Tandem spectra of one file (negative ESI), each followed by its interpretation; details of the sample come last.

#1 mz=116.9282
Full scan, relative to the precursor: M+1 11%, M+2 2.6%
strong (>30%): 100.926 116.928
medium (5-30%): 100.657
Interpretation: Reads as inorganic or metal-containing ion. A better scan would help confirm this. RT 813 s.

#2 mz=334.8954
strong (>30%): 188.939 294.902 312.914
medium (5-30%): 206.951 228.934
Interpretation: Reads as inorganic or metal-containing ion. RT 899 s.

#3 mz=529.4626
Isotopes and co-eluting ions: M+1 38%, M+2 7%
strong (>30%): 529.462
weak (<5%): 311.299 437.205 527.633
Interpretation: Tentative composition C35H61O3-. A better scan would help confirm this. RT 663 s.

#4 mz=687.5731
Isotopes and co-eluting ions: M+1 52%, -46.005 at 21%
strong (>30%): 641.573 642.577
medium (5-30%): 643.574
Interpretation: Reads as inorganic or metal-containing ion. RT 662 s.

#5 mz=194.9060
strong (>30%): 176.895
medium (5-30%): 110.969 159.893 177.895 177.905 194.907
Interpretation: Reads as inorganic or metal-containing ion. RT 894 s.

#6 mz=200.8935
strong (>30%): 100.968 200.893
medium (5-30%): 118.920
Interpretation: Reads as inorganic or metal-containing ion. A better scan would help confirm this. RT 695 s.

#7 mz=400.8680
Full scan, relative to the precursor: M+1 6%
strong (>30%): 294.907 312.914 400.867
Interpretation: Reads as inorganic or metal-containing ion. A better scan would help confirm this. RT 900 s.

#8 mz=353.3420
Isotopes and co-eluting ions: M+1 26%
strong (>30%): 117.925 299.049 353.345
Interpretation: Tentative composition C23H45O2-. A better scan would help confirm this. RT 668 s.

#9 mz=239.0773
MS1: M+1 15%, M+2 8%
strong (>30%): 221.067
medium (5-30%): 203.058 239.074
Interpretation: C8H15O8-; most likely C8H16O8 as [M-H]-. No structure assigned. A better scan would help confirm this. RT 822 s.
Ranked candidates for C8H16O8 [M-H]-: 3,4,5,6,7,8-hexahydroxyoctanoic acid, O=C(O)CC(O)C(O)C(O)C(O)C(O)CO, p=5%; cyclooctane-1,2,3,4,5,6,7,8-octol, OC1C(O)C(O)C(O)C(O)C(O)C(O)C1O, p=5%; 2,4,5,6,7,8-hexahydroxyoctanoic acid, O=C(O)C(O)CC(O)C(O)C(O)C(O)CO (in silico), p=3%; something else, p=87%
Peaks: 221.067: C8H13O7- loss of H2O

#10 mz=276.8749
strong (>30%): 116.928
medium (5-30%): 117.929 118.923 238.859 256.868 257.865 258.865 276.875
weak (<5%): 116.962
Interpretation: Reads as inorganic or metal-containing ion. RT 705 s.

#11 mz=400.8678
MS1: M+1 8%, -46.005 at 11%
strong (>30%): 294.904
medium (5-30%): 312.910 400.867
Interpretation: Reads as inorganic or metal-containing ion. A better scan would help confirm this. RT 897 s.

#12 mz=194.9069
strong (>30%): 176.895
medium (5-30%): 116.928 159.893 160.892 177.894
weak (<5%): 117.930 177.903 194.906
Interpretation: Reads as inorganic or metal-containing ion. RT 723 s.

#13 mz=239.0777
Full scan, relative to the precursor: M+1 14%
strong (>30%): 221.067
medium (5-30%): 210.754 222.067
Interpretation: C8H15O8-; most likely C8H16O8 as [M-H]-. No structure assigned. RT 817 s.
Peaks: 221.067: C8H13O7- loss of H2O

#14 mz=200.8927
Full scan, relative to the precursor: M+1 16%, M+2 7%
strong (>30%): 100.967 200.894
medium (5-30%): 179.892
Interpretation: Reads as inorganic or metal-containing ion. RT 697 s.

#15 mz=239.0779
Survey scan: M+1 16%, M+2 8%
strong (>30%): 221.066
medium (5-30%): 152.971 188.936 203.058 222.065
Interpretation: C8H15O8-; most likely C8H16O8 as [M-H]-. No structure assigned. A better scan would help confirm this. RT 823 s.
Peaks: 221.066: C8H13O7- loss of H2O

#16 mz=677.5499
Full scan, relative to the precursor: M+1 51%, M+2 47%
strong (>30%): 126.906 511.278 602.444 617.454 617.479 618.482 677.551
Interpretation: Reads as inorganic or metal-containing ion. A better scan would help confirm this. RT 665 s.

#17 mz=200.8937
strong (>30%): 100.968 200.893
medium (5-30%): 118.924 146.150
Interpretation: Reads as inorganic or metal-containing ion. A better scan would help confirm this. RT 701 s.

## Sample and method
Mass spectrometer: Bruker timsTOF
Run type: blank
Study: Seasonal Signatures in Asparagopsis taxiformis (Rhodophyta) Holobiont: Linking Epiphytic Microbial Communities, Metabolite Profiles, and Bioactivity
